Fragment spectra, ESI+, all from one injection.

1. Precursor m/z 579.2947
93.8864 5
123.1204 5
133.0848 10
138.0561 5
141.1421 5
149.0220 17
151.0232 5 C4H7O6+
162.0505 5
164.9264 7
173.0277 5
184.0724 7
189.1593 5
199.1210 6
207.0894 5
219.1781 5
242.2795 7
245.0812 5 C14H13O4+
249.1521 6
258.2779 6
285.3147 6
293.2086 5 C16H30NaO3+
300.2004 5
300.3588 5
301.0715 7 C16H13O6+
301.1405 100 C16H22NaO4+
301.2242 6
302.1441 26
302.2030 5
319.1560 9
319.1968 5
321.2342 5
330.0013 5
337.2374 5 C20H33O4+
345.0539 5
351.1249 5
440.4179 6
-> Best ion formula, uncertain: C32H44NaO8+. A better scan would help confirm this. Confidence 0.79. Retention 399 s.

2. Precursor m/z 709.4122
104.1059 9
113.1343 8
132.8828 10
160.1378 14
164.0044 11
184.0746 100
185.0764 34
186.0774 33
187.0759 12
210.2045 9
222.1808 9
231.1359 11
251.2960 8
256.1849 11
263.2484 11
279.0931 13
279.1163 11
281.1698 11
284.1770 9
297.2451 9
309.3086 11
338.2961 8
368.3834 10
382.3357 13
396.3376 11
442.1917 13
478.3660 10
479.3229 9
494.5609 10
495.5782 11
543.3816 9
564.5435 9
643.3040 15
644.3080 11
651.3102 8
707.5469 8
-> Small ions: 104.1059 C5H14NO+. Retention 544 s.

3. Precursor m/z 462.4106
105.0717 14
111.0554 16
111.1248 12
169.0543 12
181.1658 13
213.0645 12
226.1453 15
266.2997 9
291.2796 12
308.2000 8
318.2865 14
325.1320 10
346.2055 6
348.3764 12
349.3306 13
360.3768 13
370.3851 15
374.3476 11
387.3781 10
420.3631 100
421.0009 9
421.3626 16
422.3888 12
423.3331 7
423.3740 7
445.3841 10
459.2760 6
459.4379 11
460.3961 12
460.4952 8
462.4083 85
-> Neutral losses: NH3 to 445.3841, C3H6 to 420.3631, C2H5NO2 to 387.3781. Small ions: 111.0554 C5H7N2O+. Formula candidates: C33H52N+ 0.24. Retention 580 s.

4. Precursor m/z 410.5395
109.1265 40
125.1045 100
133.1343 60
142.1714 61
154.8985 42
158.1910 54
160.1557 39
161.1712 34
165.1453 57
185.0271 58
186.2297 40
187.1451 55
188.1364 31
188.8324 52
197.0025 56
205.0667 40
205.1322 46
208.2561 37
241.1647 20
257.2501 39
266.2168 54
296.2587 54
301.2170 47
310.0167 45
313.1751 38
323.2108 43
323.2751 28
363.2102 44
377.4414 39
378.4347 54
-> Small ions: 160.1557 C6H18N5+, 158.1910 C10H24N+, 133.1343 C6H17N2O+. Retention 682 s.

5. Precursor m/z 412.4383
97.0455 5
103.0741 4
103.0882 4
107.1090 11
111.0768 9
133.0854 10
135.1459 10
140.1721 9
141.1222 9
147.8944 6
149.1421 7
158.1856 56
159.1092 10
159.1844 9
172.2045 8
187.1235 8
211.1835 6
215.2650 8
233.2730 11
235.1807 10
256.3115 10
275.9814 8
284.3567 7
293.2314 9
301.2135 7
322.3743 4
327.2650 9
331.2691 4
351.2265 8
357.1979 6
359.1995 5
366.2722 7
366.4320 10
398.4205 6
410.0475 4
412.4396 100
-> Neutral losses: CH2O2 to 366.4320. Small ions: 159.1844 C9H23N2+. Retention 684 s.

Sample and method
Species named by the depositors: Pseudomonas aeruginosa group
Mass spectrometer: maXis
Sample: setting: pH 5.5; material: sputum culture in artificial CF medium
Dataset: WinCF pH Experiments
MassIVE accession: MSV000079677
